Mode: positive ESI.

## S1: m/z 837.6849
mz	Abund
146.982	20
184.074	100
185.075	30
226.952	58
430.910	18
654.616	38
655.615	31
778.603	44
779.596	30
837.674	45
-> Best ion formula, uncertain: C49H94N2O6P+. Retention time: 399 s.

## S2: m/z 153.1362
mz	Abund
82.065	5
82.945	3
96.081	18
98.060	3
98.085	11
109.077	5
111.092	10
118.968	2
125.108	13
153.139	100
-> No annotation. Retention time: 368 s.

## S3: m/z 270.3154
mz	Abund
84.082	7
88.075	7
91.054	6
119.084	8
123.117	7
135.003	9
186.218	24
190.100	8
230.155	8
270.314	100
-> Best ion formula, uncertain: C18H40N+. Retention time: 367 s.

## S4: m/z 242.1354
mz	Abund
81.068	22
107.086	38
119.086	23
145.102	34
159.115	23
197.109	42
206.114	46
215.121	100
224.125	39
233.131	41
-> Losses from the precursor: H2O to 224.125, 2 H2O to 206.114. Retention time: 294 s.

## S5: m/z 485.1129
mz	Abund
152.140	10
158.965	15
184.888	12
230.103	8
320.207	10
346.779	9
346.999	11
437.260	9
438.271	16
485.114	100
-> Best ion formula, uncertain: C23H21F3N2NaO3S+. Another ion of the same compound would help confirm this. Retention time: 409 s.

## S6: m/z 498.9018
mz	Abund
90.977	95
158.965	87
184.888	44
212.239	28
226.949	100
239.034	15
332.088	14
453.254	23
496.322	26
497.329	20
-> Reads as inorganic or metal-containing ion. A better scan would help confirm this. Estimated probability 0.69. Retention time: 409 s.

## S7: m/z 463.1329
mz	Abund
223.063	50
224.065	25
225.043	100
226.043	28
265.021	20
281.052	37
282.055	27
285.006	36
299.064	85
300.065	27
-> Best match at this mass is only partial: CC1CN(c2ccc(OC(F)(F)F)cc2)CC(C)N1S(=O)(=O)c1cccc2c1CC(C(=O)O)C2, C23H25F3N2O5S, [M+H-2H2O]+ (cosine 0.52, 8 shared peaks). Retention time: 409 s.

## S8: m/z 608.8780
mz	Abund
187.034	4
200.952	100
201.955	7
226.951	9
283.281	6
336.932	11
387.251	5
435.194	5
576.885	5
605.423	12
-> Reads as inorganic or metal-containing ion. A better scan would help confirm this. Estimated probability 0.78. Retention time: 412 s.

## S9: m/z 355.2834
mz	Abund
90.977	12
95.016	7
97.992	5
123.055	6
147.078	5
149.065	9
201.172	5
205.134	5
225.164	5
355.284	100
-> Unassigned. Retention time: 402 s.

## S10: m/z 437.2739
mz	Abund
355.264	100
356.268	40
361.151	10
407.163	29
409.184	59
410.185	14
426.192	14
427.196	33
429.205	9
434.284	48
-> Best ion formula, uncertain: C25H41O4S+. A better scan would help confirm this. Some main peaks are unassigned, so the spectrum may be mixed. Retention time: 294 s.

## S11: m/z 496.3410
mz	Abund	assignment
86.098	15
104.109	64
105.112	16
125.000	7	C2H6O4P+
128.955	7
157.081	6
158.970	8
164.924	6
184.073	100	C5H15NO4P+
454.268	6
-> The ion is C24H51NO7P+. A better scan would help confirm this. Estimated probability 0.97. Retention time: 373 s.

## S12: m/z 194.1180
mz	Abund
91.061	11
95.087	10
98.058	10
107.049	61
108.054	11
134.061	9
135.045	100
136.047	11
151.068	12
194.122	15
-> The ion is C11H16NO2+. A better scan would help confirm this. Retention time: 314 s.

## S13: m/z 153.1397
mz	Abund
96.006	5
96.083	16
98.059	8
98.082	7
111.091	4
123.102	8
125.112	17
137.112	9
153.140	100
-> Best ion formula, uncertain: C9H17N2+. A better scan would help confirm this. Retention time: 384 s.

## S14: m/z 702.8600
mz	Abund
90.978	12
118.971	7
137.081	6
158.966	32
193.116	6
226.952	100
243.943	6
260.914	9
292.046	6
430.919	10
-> Reads as salt cluster ion (C7H14O21P2Na9+). A better scan would help confirm this. Estimated probability 0.80. Retention time: 407 s.

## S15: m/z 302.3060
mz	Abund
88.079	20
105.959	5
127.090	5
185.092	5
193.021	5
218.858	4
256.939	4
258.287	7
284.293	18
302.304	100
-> Best ion formula, uncertain: C18H40NO2+. Retention time: 304 s.

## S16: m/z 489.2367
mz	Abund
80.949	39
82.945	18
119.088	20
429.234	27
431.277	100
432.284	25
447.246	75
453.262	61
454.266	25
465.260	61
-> Losses from the precursor: HCl to 453.262. Retention time: 296 s.

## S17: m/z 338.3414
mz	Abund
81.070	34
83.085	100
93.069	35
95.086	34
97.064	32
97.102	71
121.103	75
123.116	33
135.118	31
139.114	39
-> Ion C22H44NO+, likely [M+H]+ of C22H43NO; structure open. Retention time: 377 s.

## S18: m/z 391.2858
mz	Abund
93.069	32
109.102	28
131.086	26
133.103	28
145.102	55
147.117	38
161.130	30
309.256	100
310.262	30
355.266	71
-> The ion is C24H39O4+. Retention time: 328 s.

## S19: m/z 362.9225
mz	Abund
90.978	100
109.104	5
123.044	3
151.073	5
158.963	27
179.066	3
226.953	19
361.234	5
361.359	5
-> Reads as inorganic or metal-containing ion. Estimated probability 0.80. Retention time: 413 s.

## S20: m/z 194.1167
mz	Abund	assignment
84.938	7
92.904	4
105.071	5
107.050	41
117.031	5
135.044	100	C8H7O2+ (loss of C3H9N)
136.047	11
151.062	6
169.132	4
194.116	8	C11H16NO2+ (precursor)
-> The ion is C11H16NO2+. A better scan would help confirm this. Estimated probability 0.97. Retention time: 362 s.
Structure candidates for C11H16NO2 [M]+, most likely first: (4-carboxyphenyl)methyl-trimethylazanium, C[N+](C)(C)Cc1ccc(C(=O)O)cc1, p=0.24; none of these, p=0.76

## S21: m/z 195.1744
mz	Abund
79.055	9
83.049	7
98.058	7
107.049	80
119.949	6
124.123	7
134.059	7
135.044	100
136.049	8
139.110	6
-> Ion C13H23O+, likely [M+H]+ of C13H22O; structure open. Some main peaks are unassigned, so the spectrum may be mixed. Retention time: 371 s.

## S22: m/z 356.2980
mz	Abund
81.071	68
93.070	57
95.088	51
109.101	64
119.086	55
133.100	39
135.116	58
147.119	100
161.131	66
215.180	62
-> Small ions: 135.116 C10H15+, 119.086 C9H11+, 109.101 C8H13+, 93.070 C7H9+. Retention time: 363 s.

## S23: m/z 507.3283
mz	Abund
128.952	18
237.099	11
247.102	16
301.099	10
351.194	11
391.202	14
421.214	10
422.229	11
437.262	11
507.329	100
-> Best ion formula, uncertain: C29H47O7+. A better scan would help confirm this. Retention time: 397 s.

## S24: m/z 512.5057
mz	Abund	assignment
83.061	9
88.076	10	C4H10NO+
252.871	10
256.262	87	C16H34NO+
257.263	26
274.270	15
283.262	100	C18H35O2+
284.270	33
311.296	11	C20H39O2+
512.503	61	C32H66NO3+ (precursor)
-> The ion is C32H66NO3+. A better scan would help confirm this. Estimated probability 0.94. Retention time: 403 s.

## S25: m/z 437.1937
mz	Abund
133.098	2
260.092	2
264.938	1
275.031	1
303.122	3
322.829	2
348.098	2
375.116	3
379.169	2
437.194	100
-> Best ion formula, uncertain: C24H30NaO6+. A better scan would help confirm this. Retention time: 330 s.

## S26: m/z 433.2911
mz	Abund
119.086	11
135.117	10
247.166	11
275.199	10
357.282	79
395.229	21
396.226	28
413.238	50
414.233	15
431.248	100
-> Best ion formula, uncertain: C24H42NaO5+. Another ion of the same compound would help confirm this. Some main peaks are unassigned, so the spectrum may be mixed. Retention time: 358 s.

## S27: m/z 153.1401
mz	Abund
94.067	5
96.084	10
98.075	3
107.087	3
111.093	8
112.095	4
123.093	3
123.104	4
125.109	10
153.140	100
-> Losses from the precursor: C2H4 to 125.109, C3H6 to 111.093, C3H9N to 94.067. Retention time: 405 s.

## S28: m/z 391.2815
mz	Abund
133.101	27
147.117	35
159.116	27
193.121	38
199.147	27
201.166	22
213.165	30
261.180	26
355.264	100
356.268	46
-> Small ions: 147.117 C11H15+, 133.101 C10H13+. Retention time: 289 s.

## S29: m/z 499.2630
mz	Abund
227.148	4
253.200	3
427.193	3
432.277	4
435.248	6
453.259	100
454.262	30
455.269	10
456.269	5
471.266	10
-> Losses from the precursor: CO to 471.266, CH2O2 to 453.259. Retention time: 295 s.

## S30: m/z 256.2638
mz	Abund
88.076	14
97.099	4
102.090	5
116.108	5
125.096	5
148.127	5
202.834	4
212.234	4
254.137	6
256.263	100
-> Best ion formula, uncertain: C16H34NO+. Retention time: 414 s.

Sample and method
Source: Parabacteroides merdae
MS platform: maXis
Preparation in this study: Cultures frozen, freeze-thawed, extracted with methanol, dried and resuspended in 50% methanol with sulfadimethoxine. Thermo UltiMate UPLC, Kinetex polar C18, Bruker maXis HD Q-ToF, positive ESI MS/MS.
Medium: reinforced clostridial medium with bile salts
Material: bacterial culture
Method: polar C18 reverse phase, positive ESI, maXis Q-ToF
Extract: methanol
Strain: Parabacteroides merdae CL03T12C32
Time: 72 h anaerobic incubation
Dataset: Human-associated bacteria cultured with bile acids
